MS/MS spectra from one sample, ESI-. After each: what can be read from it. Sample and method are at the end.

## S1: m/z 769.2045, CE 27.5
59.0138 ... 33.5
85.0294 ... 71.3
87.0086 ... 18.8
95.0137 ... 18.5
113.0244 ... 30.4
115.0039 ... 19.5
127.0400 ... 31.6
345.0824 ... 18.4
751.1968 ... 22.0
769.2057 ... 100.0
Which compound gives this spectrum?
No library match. Formula: undetermined. Precursor loses H2O to 751.1968. Low-mass fragments fit 127.0400 C6H7O3-, 115.0039 C4H3O4-, 113.0244 C5H5O3-, 95.0137 C5H3O2-, 87.0086 C3H3O3-, 85.0294 C4H5O2-, 59.0138 C2H3O2-.

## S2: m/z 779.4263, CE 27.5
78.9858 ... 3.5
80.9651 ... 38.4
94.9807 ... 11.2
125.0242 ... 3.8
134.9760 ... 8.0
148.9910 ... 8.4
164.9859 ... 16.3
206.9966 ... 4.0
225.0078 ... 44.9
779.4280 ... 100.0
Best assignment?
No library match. Formula: undetermined. Low-mass fragments fit 125.0242 C6H5O3-.

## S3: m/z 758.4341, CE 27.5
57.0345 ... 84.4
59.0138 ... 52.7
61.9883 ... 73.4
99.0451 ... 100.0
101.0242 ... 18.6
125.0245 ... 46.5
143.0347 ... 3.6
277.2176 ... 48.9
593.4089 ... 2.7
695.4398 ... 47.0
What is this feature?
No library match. Formula candidates: C38H64NO14- (98% of fragment height). If C38H64NO14-: assigned ions: 277.2176 C18H29O2-, 99.0451 C5H7O2-, 59.0138 C2H3O2-, 57.0345 C3H5O-.

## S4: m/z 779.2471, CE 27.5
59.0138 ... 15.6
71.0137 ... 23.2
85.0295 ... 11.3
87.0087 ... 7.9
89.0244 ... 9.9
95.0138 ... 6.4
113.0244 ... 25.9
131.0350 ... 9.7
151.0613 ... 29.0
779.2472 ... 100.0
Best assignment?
Fragment formulas: 151.0613 C5H11O5-, 113.0244 C5H5O3-. Tentative composition C29H47O24-. Estimated probability 0.65.

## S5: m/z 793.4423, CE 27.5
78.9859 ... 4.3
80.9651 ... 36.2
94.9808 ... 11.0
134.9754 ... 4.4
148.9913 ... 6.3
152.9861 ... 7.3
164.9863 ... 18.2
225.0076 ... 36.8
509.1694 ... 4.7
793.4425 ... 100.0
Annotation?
Assigned ions: 225.0076 C6H9O7S-, 164.9863 C4H5O5S-, 94.9808 CH3O3S-, 80.9651 HO3S-. A weak lead: SQDG 30:2;O2, C39H70O14S, [M-H]-. Estimated probability 0.56.

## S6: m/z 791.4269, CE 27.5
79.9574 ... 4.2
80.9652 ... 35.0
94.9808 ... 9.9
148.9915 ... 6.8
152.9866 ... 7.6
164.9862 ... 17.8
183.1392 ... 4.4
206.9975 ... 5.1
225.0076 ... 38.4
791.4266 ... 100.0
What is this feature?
Peaks explained: 225.0076 C6H9O7S-, 164.9862 C4H5O5S-, 80.9652 HO3S-. A weak lead: SQDG 30:3;O2, C39H68O14S, [M-H]-. Estimated probability 0.55.

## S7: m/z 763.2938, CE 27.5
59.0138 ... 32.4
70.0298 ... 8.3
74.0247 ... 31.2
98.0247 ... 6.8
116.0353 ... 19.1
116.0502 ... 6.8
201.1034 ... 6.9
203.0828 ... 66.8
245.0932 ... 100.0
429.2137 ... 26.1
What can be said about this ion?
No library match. Formula: undetermined. Low-mass fragments fit 116.0502 C8H6N-, 116.0353 C4H6NO3-, 98.0247 C4H4NO2-, 74.0247 C2H4NO2-, 70.0298 C3H4NO-, 59.0138 C2H3O2-.

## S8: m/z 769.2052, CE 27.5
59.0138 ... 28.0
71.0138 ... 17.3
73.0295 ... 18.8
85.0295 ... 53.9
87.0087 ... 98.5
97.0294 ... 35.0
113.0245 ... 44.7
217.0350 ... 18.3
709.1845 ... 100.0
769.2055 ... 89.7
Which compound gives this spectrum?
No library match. Formula: undetermined. Precursor loses C2H4O2 to 709.1845. Low-mass fragments fit 113.0245 C5H5O3-, 97.0294 C5H5O2-, 87.0087 C3H3O3-, 85.0295 C4H5O2-, 73.0295 C3H5O2-, 71.0138 C3H3O2-, 59.0138 C2H3O2-.

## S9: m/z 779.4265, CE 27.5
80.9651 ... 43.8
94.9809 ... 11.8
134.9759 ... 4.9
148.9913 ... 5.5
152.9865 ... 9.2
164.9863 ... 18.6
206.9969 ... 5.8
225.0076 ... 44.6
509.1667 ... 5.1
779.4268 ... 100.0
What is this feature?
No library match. Formula: undetermined.

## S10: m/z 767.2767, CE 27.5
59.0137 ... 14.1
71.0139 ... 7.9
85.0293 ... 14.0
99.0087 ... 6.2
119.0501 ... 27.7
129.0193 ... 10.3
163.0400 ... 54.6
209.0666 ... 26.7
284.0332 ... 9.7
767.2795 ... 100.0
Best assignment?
Fragment formulas: 209.0666 C7H13O7-, 163.0400 C9H7O3-, 119.0501 C8H7O-, 59.0137 C2H3O2-. C36H47O18-; most likely C36H48O18 as [M-H]-. No structure assigned. Estimated probability 0.78.

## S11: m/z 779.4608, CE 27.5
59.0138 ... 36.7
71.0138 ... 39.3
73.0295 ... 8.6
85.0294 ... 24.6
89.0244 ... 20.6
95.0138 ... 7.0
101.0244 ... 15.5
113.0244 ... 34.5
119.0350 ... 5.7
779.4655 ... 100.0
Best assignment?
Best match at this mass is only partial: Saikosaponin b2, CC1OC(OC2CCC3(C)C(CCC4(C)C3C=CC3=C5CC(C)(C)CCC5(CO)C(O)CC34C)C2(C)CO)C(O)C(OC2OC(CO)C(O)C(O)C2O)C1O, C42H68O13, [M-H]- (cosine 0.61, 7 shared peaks). Formula: undetermined. Low-mass fragments fit 113.0244 C5H5O3-, 101.0244 C4H5O3-, 95.0138 C5H3O2-, 89.0244 C3H5O3-, 85.0294 C4H5O2-, 73.0295 C3H5O2-, 71.0138 C3H3O2-, 59.0138 C2H3O2-.

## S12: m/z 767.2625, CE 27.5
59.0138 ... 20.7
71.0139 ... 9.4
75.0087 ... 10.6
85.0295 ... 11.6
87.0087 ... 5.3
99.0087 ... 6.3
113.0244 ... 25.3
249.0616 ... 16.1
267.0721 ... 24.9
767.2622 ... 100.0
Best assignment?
Fragment formulas: 267.0721 C9H15O9-, 249.0616 C9H13O8-, 113.0244 C5H5O3-, 59.0138 C2H3O2-. C32H47O21-; most likely C32H48O21 as [M-H]-. No structure assigned. Estimated probability 0.75.

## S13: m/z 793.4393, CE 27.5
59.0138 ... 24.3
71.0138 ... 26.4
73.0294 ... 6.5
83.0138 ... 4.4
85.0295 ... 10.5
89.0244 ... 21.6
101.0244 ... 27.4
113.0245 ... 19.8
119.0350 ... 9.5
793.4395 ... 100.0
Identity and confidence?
Main product ions: 101.0244 C4H5O3-, 89.0244 C3H5O3-, 71.0138 C3H3O2-, 59.0138 C2H3O2-. Likely CC1(C)CCC2(C(=O)O)CCC3(C)C(=CCC4C5(C)CCC(OC6OC(C(=O)O)C(O)C(OC7OC(CO)C(O)C(O)C7O)C6O)C(C)(C)C5CCC43C)C2C1 or a close isomer (C42H66O14, [M-H]-). Estimated probability 0.84.

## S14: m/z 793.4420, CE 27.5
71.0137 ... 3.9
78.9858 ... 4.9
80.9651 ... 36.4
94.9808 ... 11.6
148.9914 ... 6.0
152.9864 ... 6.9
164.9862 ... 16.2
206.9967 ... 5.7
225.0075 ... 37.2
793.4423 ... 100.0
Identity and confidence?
Main product ions: 225.0075 C6H9O7S-, 164.9862 C4H5O5S-, 152.9864 C3H5O5S-, 148.9914 C4H5O4S-, 94.9808 CH3O3S-, 80.9651 HO3S-. A weak lead: SQDG 30:2;O2, C39H70O14S, [M-H]-. Estimated probability 0.56.

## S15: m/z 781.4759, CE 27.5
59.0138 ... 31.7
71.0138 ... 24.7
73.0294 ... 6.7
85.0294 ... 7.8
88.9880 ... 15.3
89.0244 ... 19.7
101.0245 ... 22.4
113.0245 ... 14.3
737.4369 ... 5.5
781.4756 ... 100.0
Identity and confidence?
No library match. Formula: undetermined. Low-mass fragments fit 113.0245 C5H5O3-, 101.0245 C4H5O3-, 89.0244 C3H5O3-, 85.0294 C4H5O2-, 73.0294 C3H5O2-, 71.0138 C3H3O2-, 59.0138 C2H3O2-.

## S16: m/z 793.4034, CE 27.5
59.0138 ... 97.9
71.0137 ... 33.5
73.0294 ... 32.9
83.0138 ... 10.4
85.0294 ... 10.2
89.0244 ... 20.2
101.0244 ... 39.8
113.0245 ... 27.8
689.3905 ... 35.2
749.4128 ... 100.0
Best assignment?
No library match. Formula: undetermined. Low-mass fragments fit 113.0245 C5H5O3-, 101.0244 C4H5O3-, 89.0244 C3H5O3-, 85.0294 C4H5O2-, 83.0138 C4H3O2-, 73.0294 C3H5O2-, 71.0137 C3H3O2-, 59.0138 C2H3O2-.

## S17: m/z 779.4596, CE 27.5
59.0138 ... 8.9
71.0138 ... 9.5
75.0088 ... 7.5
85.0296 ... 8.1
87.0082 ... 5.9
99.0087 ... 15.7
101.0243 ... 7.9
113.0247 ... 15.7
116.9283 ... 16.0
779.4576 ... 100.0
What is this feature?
Peaks explained: 113.0247 C5H5O3-, 101.0243 C4H5O3-, 99.0087 C4H3O3-, 85.0296 C4H5O2-, 71.0138 C3H3O2-, 59.0138 C2H3O2-. Tentative composition C42H67O13-. Estimated probability 0.85.

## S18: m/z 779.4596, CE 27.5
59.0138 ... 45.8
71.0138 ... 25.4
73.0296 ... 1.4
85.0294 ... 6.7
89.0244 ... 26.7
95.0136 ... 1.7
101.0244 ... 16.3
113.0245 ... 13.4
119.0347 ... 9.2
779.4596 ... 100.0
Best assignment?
Peaks explained: 101.0244 C4H5O3-, 89.0244 C3H5O3-, 71.0138 C3H3O2-, 59.0138 C2H3O2-. Tentatively CC1(C)CCC2(C)C(O)CC3(C)C(=CCC4C5(C)CCC(OC6OC(C(=O)O)C(O)C(O)C6OC6OC(CO)C(O)C(O)C6O)C(C)(C)C5CCC43C)C2C1 or a related isomer (C42H68O13, [M-H]-). Likely class: Prenol lipids. Estimated probability 0.52.
Chance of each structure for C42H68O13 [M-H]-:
Azukisaponin I, CC1(C)CC(O)C2(C)CCC3(C)C(=CCC4C5(C)CCC(OC6OC(C(=O)O)C(O)C(O)C6OC6OC(CO)C(O)C(O)C6O)C(C)(C)C5CCC43C)C2C1, p=0.14
CC1(C)CCC2(C)C(O)CC3(C)C(=CCC4C5(C)CCC(OC6OC(C(=O)O)C(O)C(O)C6OC6OC(CO)C(O)C(O)C6O)C(C)(C)C5CCC43C)C2C1, p=0.07
none of these, p=0.79

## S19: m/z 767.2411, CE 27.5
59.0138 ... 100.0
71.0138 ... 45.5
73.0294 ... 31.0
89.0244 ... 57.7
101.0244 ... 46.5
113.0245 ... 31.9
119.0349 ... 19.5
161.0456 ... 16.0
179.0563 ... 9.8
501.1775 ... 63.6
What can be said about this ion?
Fragments: 501.1775 C26H29O10-, 59.0138 C2H3O2-. C35H43O19-; most likely C35H44O19 as [M-H]-. No structure assigned. Estimated probability 0.85.

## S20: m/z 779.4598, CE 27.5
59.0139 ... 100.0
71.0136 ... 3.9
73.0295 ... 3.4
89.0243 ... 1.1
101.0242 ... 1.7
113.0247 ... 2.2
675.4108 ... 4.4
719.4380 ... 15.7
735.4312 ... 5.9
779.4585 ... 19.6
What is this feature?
Tentative composition C42H67O13-. Estimated probability 0.80.

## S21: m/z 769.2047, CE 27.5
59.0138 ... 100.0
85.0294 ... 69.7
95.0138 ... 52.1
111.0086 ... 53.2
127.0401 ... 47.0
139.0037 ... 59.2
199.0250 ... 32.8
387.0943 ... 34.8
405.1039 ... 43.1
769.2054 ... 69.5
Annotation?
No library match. Formula: undetermined. Low-mass fragments fit 127.0401 C6H7O3-, 111.0086 C5H3O3-, 95.0138 C5H3O2-, 85.0294 C4H5O2-, 59.0138 C2H3O2-.

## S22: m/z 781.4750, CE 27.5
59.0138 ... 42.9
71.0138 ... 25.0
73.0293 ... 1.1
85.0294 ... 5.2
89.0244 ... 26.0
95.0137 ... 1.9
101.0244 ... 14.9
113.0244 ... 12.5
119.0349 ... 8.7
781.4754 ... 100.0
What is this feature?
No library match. Formula: undetermined. Low-mass fragments fit 113.0244 C5H5O3-, 101.0244 C4H5O3-, 89.0244 C3H5O3-, 85.0294 C4H5O2-, 71.0138 C3H3O2-, 59.0138 C2H3O2-.

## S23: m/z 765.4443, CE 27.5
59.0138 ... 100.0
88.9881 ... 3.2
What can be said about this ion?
Tentative composition C41H65O13-. Estimated probability 0.72.
Chance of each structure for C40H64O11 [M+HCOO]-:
cumingianoside E, CC(=O)OCC1OC(OC2CC3C(C)(C)C(OC(C)=O)CCC3(C)C3CCC45CC4(CCC5C(C)CC(O)C4OC4(C)C)C23C)C(O)C(O)C1O, p=0.28
none of these, p=0.72

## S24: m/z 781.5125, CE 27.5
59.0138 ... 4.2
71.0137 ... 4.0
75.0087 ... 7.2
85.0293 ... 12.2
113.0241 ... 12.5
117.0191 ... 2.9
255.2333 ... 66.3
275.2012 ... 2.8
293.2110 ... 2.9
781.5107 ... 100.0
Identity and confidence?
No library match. Formula: undetermined. Low-mass fragments fit 113.0241 C5H5O3-, 85.0293 C4H5O2-, 75.0087 C2H3O3-, 71.0137 C3H3O2-, 59.0138 C2H3O2-.

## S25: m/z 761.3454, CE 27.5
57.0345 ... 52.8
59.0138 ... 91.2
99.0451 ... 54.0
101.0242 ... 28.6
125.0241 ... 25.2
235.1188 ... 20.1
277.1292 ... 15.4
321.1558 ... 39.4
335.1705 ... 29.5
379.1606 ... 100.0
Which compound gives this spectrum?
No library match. Formula: undetermined. Low-mass fragments fit 101.0242 C4H5O3-, 99.0451 C5H7O2-, 59.0138 C2H3O2-, 57.0345 C3H5O-.

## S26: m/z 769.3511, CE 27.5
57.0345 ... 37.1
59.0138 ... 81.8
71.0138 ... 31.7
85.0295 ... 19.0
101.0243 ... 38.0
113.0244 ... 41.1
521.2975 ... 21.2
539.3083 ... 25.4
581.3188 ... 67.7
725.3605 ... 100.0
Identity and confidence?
Fragments: 725.3605 C33H57O17-, 59.0138 C2H3O2-. C34H57O19-; most likely C34H58O19 as [M-H]-. No structure assigned. Estimated probability 0.85.

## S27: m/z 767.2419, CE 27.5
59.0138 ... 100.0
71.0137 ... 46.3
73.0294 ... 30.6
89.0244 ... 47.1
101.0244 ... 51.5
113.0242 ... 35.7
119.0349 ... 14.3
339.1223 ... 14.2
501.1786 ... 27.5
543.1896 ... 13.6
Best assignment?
Fragments: 101.0244 C4H5O3-, 89.0244 C3H5O3-, 59.0138 C2H3O2-. C35H43O19-; most likely C35H44O19 as [M-H]-. No structure assigned. Estimated probability 0.83.

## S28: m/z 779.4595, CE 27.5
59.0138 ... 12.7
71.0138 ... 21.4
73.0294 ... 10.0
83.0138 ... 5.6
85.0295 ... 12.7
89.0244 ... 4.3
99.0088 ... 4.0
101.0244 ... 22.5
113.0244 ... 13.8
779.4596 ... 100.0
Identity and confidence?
Assigned ions: 113.0244 C5H5O3-, 101.0244 C4H5O3-, 71.0138 C3H3O2-. Tentatively CC1(C)CCC2(C)C(O)CC3(C)C(=CCC4C5(C)CCC(OC6OC(C(=O)O)C(O)C(O)C6OC6OC(CO)C(O)C(O)C6O)C(C)(C)C5CCC43C)C2C1 or a related isomer (C42H68O13, [M-H]-). Estimated probability 0.52.
Chance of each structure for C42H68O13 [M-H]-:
Azukisaponin I, CC1(C)CC(O)C2(C)CCC3(C)C(=CCC4C5(C)CCC(OC6OC(C(=O)O)C(O)C(O)C6OC6OC(CO)C(O)C(O)C6O)C(C)(C)C5CCC43C)C2C1, p=0.14
CC1(C)CCC2(C)C(O)CC3(C)C(=CCC4C5(C)CCC(OC6OC(C(=O)O)C(O)C(O)C6OC6OC(CO)C(O)C(O)C6O)C(C)(C)C5CCC43C)C2C1, p=0.07
none of these, p=0.79

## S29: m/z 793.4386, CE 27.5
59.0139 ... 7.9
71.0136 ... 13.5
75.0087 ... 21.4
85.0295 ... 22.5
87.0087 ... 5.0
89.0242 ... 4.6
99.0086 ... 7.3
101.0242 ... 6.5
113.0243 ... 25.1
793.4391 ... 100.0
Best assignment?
Fragment formulas: 113.0243 C5H5O3-, 85.0295 C4H5O2-. Likely CC1(C)CCC2(C(=O)O)CCC3(C)C(=CCC4C5(C)CCC(OC6OC(C(=O)O)C(O)C(OC7OC(CO)C(O)C(O)C7O)C6O)C(C)(C)C5CCC43C)C2C1 or a close isomer (C42H66O14, [M-H]-). Likely class: Prenol lipids. Estimated probability 0.85.

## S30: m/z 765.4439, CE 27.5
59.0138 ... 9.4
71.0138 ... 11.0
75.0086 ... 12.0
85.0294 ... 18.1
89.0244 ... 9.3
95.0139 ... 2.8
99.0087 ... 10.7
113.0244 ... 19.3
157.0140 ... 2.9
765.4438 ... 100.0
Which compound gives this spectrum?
Fragment formulas: 113.0244 C5H5O3-, 85.0294 C4H5O2-, 75.0086 C2H3O3-. Tentatively CC1(C)CC(O)C2(C)CCC3(C)C(=CCC4C5(C)CCC(OC6OC(C(=O)O)C(O)C(O)C6OC6OC(CO)C(O)C6O)C(C)(CO)C5CCC43C)C2C1 or a related isomer (C41H66O13, [M-H]-). Likely class: Prenol lipids. Estimated probability 0.51.

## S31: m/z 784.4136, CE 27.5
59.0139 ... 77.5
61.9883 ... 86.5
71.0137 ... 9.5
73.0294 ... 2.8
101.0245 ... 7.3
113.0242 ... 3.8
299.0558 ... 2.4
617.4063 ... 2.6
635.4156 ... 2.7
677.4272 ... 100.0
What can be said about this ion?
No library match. Formula: undetermined. Low-mass fragments fit 101.0245 C4H5O3-, 71.0137 C3H3O2-, 59.0139 C2H3O2-.

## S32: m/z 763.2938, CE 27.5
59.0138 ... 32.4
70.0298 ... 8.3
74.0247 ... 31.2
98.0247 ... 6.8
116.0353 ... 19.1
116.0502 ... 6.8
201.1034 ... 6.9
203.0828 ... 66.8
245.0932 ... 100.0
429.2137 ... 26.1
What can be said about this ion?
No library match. Formula: undetermined. Low-mass fragments fit 116.0502 C8H6N-, 116.0353 C4H6NO3-, 98.0247 C4H4NO2-, 74.0247 C2H4NO2-, 70.0298 C3H4NO-, 59.0138 C2H3O2-.

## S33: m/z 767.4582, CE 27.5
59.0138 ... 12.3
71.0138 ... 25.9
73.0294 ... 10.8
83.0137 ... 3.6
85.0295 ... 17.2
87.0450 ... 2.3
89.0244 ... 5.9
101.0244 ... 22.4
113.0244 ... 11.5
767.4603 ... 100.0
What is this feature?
Main product ions: 113.0244 C5H5O3-, 101.0244 C4H5O3-, 85.0295 C4H5O2-, 73.0294 C3H5O2-, 71.0138 C3H3O2-, 59.0138 C2H3O2-. C41H67O13-; most likely C41H68O13 as [M-H]-. No structure assigned. Estimated probability 0.84.

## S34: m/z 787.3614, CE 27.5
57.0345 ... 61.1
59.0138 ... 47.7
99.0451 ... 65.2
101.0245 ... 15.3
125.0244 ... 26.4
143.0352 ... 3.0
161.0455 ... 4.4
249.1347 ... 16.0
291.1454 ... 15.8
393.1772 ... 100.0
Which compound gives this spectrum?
Possibly a dimer of the ion at 393.1772. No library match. Formula: undetermined. Low-mass fragments fit 125.0244 C6H5O3-, 101.0245 C4H5O3-, 99.0451 C5H7O2-, 59.0138 C2H3O2-, 57.0345 C3H5O-.

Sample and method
Species named by the depositors: Astragalus membranaceus
Instrument: Q Exactive
Dataset: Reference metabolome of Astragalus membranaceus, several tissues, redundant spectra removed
